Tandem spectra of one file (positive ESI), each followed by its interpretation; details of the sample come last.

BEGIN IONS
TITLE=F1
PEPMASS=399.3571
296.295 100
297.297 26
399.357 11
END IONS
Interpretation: [M+H]+ of C23H46N2O3; probably pendecamaine, CCCCCCCCCCCCCCCC(=O)NCCC[N+](C)(C)CC(=O)[O-] or a near isomer. Likely class: Carboxylic acids and derivatives. Retention time: 299 s.
Annotated peaks: 399.357: C23H47N2O3+ precursor; 296.295: C19H38NO+ (C4H9NO2 lost)
Possible structures for C23H46N2O3 [M+H]+ (probability): 80% pendecamaine, CCCCCCCCCCCCCCCC(=O)NCCC[N+](C)(C)CC(=O)[O-]; 20% something else

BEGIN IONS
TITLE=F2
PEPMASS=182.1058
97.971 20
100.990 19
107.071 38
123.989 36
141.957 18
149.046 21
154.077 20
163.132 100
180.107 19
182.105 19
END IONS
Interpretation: Unknown. Retention time: 165 s.

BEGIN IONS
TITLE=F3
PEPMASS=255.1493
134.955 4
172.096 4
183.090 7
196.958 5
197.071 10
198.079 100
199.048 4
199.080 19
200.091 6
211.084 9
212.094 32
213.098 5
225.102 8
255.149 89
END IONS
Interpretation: Tentative formulas, best first: C16H19N2O+ (41% of fragment height). Top candidate: [M+H]+ of C16H18N2O. If C16H19N2O+: fragments: 225.102 C14H13N2O+, 197.071 C12H9N2O+. Retention time: 173 s.

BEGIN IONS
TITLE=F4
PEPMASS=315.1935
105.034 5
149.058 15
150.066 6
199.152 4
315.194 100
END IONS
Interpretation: Best ion formula, uncertain: C18H28NaO3+. This scan alone may not settle the call. Retention time: 300 s.
Annotated peaks: 315.194: C18H28NaO3+ precursor; 150.066: C9H10O2+•; 149.058: C7H10NaO2+ (C11H18O lost); 105.034: C7H5O+

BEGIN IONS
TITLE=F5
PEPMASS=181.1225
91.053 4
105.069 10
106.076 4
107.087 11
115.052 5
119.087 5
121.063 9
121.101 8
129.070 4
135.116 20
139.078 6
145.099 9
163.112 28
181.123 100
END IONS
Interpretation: [M+H]+ of C11H16O2; best candidate, uncertain: Dihydroactinidiolide, CC1(C)CCCC2(C)OC(=O)C=C12. This scan alone may not settle the call. Retention time: 195 s.
Annotated peaks: 181.123: C11H17O2+ precursor; 163.112: C11H15O+ (H2O lost); 135.116: C10H15+ (CH2O2 lost); 129.070: C10H9+ (CH8O2 lost); 121.101: C9H13+ (C2H4O2 lost); 105.069: C8H9+ (C3H8O2 lost); 91.053: C7H7+ (C4H10O2 lost)
Possible structures for C11H16O2 [M+H]+ (probability): 69% Dihydroactinidiolide, CC1(C)CCCC2(C)OC(=O)C=C12; 6% 3,6,6-trimethyl-4,5,7,7a-tetrahydro-1-benzofuran-2-one, CC1=C2CCC(C)(C)CC2OC1=O; 4% 3,4-dimethyl-1-oxaspiro[4.5]dec-3-en-2-one, CC1=C(C)C2(CCCCC2)OC1=O; 21% something else

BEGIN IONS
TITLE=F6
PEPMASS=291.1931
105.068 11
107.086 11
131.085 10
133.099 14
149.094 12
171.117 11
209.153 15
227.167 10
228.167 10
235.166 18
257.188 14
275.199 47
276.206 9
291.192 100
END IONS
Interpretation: Best ion formula, uncertain: C16H28NaO3+. Retention time: 294 s.
Annotated peaks: 291.192: C16H28NaO3+ precursor; 235.166: C13H24NaO2+ (C3H4O lost); 209.153: C13H21O2+ (C3H7NaO lost); 171.117: C13H15+ (C3H13NaO3 lost); 149.094: C8H14NaO+ (C8H14O2 lost); 131.085: C10H11+ (C6H17NaO3 lost); 107.086: C8H11+ (C8H17NaO3 lost)

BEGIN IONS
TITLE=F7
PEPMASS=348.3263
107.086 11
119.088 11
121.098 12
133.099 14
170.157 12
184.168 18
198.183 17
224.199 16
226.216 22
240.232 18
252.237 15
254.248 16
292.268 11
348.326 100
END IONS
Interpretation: Best ion formula, uncertain: C23H42NO+. Retention time: 510 s.

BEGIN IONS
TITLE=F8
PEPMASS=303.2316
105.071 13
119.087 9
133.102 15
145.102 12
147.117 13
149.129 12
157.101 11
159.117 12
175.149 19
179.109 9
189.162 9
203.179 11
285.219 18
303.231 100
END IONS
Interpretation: Likely the lipid FA 20:5 (C20H30O2, [M+H]+). Retention time: 442 s.
Annotated peaks: 303.231: C20H31O2+ precursor; 285.219: C20H29O+ (H2O lost); 203.179: C15H23+ (C5H8O2 lost); 175.149: C13H19+ (C7H12O2 lost); 159.117: C12H15+ (C8H16O2 lost); 157.101: C12H13+ (C8H18O2 lost); 147.117: C11H15+ (C9H16O2 lost); 145.102: C11H13+ (C9H18O2 lost); 133.102: C10H13+ (C10H18O2 lost); 105.071: C8H9+ (C12H22O2 lost)

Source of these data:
Species: Cyanobacteria
Instrument: maXis
Study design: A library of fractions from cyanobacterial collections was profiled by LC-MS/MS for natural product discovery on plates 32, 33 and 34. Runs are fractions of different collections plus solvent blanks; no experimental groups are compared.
Study: Cyanobacteria Plate 32 33 34
Accession: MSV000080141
